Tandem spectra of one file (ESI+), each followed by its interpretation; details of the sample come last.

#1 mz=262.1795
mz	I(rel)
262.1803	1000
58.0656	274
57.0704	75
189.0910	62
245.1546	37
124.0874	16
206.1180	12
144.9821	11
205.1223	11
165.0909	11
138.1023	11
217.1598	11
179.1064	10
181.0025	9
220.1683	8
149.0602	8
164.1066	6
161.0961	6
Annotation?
Unknown. It comes off at 5.8 min.

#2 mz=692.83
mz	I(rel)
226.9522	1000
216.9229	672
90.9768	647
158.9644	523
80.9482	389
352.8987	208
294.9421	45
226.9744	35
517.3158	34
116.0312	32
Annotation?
Likely inorganic or metal-containing ion. Estimated probability 0.80. It comes off at 13.8 min.

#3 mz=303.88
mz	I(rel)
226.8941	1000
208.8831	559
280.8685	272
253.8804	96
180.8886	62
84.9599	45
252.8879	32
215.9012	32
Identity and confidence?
Likely inorganic or metal-containing ion. Estimated probability 0.80. It comes off at 6.5 min.

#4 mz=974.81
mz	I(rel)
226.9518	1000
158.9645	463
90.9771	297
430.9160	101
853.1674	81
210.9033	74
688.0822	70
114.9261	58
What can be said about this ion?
Probably not a sample metabolite as such: salt cluster ion, C14H10O24F6Na13+. Estimated probability 0.88. It comes off at 3.1 min.

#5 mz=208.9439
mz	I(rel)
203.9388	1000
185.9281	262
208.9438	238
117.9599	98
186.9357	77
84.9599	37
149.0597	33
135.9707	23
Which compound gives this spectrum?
Likely inorganic or metal-containing ion. Estimated probability 0.80. It comes off at 14.4 min.

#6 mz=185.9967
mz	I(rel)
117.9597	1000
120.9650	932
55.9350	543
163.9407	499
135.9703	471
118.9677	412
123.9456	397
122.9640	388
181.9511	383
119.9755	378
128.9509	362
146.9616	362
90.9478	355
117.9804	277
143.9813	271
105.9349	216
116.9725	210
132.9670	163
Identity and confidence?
Likely inorganic or metal-containing ion. Estimated probability 0.80. It comes off at 6.1 min.

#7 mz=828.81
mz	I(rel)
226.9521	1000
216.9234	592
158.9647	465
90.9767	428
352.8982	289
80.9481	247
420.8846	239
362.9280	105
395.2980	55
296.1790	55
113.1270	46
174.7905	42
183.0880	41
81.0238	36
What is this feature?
Probably not a sample metabolite as such: salt cluster ion, C11H11O22ClNa13+. Estimated probability 0.81. It comes off at 13.8 min.

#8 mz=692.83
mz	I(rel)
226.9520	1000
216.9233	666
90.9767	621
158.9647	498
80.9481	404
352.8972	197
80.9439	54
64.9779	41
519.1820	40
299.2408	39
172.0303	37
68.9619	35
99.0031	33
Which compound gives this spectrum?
Likely inorganic or metal-containing ion. Estimated probability 0.80. It comes off at 5.8 min.

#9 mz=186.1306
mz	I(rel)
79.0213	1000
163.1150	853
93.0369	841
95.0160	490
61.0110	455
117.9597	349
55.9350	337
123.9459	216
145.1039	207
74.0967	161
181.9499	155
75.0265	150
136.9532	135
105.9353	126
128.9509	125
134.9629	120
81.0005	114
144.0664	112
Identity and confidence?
Unknown. It comes off at 2.2 min.

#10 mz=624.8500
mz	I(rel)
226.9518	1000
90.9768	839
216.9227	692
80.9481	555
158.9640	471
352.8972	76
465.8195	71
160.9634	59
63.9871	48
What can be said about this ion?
Likely inorganic or metal-containing ion. Estimated probability 0.80. It comes off at 13.8 min.

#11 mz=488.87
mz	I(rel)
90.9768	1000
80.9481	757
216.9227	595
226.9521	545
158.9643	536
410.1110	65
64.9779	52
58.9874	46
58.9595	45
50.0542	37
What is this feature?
Likely inorganic or metal-containing ion. Estimated probability 0.80. It comes off at 13.8 min.

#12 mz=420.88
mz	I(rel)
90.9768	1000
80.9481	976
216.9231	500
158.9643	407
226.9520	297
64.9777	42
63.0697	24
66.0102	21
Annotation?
Likely inorganic or metal-containing ion. Estimated probability 0.80. It comes off at 5.8 min.

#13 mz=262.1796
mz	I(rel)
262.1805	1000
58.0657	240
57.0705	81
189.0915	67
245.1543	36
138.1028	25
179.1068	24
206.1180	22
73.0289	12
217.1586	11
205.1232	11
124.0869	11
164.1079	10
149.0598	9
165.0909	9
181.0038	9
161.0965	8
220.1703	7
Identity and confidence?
Unassigned. It comes off at 13.8 min.

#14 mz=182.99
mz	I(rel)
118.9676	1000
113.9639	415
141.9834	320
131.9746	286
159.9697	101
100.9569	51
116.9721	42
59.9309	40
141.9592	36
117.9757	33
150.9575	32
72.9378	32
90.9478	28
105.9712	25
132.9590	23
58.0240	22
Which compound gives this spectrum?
Likely inorganic or metal-containing ion. Estimated probability 0.80. It comes off at 3.2 min.

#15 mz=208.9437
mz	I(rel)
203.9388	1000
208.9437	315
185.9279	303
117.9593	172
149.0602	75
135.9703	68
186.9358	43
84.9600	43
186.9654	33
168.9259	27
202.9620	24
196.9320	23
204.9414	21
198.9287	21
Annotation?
Likely inorganic or metal-containing ion. Estimated probability 0.80. It comes off at 6.4 min.

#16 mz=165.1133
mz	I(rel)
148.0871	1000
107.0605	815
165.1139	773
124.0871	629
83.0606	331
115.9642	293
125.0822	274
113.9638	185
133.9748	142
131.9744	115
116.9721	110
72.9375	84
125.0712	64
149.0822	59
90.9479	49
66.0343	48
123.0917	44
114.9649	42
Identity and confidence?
Not annotated. It comes off at 5.8 min.

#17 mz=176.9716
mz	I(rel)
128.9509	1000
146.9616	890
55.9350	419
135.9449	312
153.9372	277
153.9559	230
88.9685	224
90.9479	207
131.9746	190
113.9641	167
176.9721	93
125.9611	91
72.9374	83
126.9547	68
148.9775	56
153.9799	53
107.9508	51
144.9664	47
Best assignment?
Likely inorganic or metal-containing ion. Estimated probability 0.80. It comes off at 14.3 min.

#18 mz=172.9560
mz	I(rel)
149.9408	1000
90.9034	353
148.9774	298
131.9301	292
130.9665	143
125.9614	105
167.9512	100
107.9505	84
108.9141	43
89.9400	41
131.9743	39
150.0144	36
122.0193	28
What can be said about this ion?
Likely inorganic or metal-containing ion. Estimated probability 0.80. It comes off at 2.2 min.

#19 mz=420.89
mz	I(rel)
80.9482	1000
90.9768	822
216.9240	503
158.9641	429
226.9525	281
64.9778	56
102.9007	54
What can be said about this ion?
Likely inorganic or metal-containing ion. Estimated probability 0.80. It comes off at 3.1 min.

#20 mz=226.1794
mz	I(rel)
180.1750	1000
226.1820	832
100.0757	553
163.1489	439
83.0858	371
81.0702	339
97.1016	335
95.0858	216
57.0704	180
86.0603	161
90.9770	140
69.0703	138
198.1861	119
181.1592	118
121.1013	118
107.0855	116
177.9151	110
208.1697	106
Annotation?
Not annotated. It comes off at 2.2 min.

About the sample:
Acquired on: Q Exactive
Study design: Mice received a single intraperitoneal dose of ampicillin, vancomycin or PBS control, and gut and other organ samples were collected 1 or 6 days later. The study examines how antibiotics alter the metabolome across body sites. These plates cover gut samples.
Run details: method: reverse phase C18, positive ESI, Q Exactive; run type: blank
Title: ABX 3D Mouse Plates 1-16
Repository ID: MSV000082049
